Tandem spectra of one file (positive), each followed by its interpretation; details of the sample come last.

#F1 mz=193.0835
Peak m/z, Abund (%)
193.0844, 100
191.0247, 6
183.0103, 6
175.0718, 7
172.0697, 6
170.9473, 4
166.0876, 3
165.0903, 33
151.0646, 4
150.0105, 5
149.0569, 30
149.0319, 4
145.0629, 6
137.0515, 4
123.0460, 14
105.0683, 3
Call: Composition C11H13O3+; not identified further. A better scan would help confirm this. RT 2.5 min.

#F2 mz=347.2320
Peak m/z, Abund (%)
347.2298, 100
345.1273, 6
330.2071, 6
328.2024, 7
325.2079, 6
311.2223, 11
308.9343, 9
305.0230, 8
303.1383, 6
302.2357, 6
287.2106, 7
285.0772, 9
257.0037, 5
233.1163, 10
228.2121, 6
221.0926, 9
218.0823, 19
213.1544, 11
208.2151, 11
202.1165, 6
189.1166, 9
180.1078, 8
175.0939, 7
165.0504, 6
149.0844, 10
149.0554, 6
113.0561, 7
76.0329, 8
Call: Tentative composition C20H31N2O3+. RT 3.7 min.

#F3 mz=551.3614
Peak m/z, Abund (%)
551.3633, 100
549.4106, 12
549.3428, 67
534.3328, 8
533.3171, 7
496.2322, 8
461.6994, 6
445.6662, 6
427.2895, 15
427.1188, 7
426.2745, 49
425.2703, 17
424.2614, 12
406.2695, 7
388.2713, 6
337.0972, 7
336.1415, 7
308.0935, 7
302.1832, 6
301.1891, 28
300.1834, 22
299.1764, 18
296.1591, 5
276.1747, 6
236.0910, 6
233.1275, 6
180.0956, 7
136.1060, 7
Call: Ranked ion formulas (unconfirmed): C25H51N4O9+, score 0.09. Losses from the precursor: NH3 to 534.3328. RT 3.3 min.

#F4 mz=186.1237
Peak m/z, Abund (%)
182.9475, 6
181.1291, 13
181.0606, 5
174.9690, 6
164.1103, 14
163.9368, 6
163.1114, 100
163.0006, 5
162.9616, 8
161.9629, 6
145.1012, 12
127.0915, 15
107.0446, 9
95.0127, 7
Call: Unassigned. RT 3.2 min.

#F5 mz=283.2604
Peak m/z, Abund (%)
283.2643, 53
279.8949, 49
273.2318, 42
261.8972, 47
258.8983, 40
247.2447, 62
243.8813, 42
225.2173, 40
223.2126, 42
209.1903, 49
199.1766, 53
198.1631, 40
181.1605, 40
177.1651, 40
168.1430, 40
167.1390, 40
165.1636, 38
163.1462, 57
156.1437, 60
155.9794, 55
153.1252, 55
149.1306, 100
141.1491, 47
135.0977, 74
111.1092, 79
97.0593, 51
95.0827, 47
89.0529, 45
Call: Composition C18H35O2+; not identified further. A better scan would help confirm this. Some main peaks are unassigned, so the spectrum may be mixed. RT 5.5 min.

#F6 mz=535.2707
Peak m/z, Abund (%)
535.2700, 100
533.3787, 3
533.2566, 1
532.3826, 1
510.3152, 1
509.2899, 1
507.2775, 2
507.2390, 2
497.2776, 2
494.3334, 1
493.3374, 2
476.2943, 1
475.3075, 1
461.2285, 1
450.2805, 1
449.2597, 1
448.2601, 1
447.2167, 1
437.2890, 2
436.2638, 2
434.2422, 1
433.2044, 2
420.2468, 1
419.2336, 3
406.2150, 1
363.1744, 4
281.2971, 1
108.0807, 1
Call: Losses from the precursor: CO to 507.2775, C2H4 to 507.2390, H3PO4 to 437.2890. By mass alone: 108.0807 C7H10N+. RT 5.5 min.

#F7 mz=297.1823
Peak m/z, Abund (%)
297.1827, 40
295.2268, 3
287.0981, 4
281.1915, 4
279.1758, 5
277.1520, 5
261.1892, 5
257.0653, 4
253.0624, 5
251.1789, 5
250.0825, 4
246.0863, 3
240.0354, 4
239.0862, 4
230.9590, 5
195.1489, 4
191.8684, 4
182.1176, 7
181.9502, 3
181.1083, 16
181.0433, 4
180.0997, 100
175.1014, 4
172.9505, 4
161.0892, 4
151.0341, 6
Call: Ion C15H25N2O4+, likely [M+H]+ of C15H24N2O4; structure open. A better scan would help confirm this. RT 2.3 min.
Annotated peaks: 180.0997 = C10H14NO2+; 182.1176 = C10H16NO2+; 195.1489 = C11H19N2O+; 297.1827 = C15H25N2O4+ precursor

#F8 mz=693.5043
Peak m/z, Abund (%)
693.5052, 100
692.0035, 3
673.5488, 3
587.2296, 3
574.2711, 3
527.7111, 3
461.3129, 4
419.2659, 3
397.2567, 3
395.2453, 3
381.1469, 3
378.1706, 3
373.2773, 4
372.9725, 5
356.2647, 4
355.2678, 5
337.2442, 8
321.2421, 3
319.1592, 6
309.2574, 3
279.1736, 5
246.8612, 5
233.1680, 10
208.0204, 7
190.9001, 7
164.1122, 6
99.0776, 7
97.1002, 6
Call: Composition C42H70NaO6+; not identified further. Another ion of the same compound would help confirm this. RT 6.2 min.

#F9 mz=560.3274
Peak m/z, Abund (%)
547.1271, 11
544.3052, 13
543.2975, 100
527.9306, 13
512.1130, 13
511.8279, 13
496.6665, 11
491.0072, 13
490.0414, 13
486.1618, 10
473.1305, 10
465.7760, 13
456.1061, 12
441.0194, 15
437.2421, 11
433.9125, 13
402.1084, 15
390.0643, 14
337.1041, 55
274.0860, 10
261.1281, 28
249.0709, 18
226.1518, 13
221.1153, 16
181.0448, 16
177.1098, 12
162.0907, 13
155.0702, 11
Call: Ranked ion formulas (unconfirmed): C28H47N3NaO7+, score 0.17. Losses from the precursor: NH3 to 543.2975. RT 2.5 min.

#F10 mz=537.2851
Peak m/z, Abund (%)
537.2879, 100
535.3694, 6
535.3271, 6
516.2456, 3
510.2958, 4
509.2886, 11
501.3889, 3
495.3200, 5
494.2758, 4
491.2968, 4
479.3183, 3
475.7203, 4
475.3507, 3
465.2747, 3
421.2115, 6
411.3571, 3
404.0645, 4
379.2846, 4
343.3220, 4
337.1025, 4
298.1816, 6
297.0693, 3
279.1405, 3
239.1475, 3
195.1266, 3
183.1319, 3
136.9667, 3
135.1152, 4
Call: Losses from the precursor: CO to 509.2886, HNCO to 494.2758. RT 5.2 min.

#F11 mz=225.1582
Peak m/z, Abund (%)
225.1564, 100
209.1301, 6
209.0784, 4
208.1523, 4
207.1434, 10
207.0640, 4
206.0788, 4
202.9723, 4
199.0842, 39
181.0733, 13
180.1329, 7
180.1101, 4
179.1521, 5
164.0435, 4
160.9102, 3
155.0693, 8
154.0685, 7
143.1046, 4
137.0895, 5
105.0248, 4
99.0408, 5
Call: Tentative composition C12H21N2O2+. This spectrum alone may not be enough to confirm it. RT 2.4 min.

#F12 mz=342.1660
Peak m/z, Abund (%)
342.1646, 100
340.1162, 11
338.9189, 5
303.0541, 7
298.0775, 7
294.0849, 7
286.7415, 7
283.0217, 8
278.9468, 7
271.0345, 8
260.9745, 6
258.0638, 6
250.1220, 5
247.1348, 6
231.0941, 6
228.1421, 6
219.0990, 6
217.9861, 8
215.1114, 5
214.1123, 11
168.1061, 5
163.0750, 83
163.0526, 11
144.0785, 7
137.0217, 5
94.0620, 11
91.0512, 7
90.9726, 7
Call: Tentative composition C20H24NO4+. A better scan would help confirm this. RT 2.0 min.
Annotated peaks: 137.0217 = C7H5O3+; 144.0785 = C10H10N+; 163.0526 = C13H7+; 163.0750 = C10H11O2+; 219.0990 = C13H15O3+; 250.1220 = C17H16NO+; 342.1646 = C20H24NO4+ precursor

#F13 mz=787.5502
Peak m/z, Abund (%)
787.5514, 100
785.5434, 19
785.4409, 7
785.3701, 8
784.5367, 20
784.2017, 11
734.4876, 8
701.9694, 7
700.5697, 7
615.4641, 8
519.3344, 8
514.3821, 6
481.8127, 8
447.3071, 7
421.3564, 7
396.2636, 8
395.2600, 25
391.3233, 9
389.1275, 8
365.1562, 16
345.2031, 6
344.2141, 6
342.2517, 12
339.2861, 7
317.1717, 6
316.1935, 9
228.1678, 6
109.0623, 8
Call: Tentative composition C48H76NaO7+. Another ion of the same compound would help confirm this. RT 5.6 min.

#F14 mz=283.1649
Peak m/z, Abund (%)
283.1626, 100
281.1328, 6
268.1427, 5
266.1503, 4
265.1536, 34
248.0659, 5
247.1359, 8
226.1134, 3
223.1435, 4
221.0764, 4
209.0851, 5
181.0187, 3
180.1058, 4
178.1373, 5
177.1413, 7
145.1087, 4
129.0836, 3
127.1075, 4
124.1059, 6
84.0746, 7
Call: Ranked ion formulas (unconfirmed): C14H23N2O4+, score 0.47. Losses from the precursor: H2O to 265.1536, C2H4O2 to 223.1435. RT 2.3 min.

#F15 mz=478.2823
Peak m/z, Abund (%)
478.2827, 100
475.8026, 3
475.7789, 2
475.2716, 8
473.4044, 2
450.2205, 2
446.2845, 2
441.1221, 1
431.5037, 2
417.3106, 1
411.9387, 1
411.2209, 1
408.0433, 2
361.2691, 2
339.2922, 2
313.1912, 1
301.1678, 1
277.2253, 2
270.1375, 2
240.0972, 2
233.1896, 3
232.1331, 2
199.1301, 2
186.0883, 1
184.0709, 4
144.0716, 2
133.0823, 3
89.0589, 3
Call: By mass alone: 89.0589 C4H9O2+. Possible markers: 89.0589 (polyethylene glycol unit). RT 4.5 min.

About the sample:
Organism: Homo sapiens
MS platform: maXis
Run details: material: feces; clinical group: healthy
Study: DrugMetabolism
Accession: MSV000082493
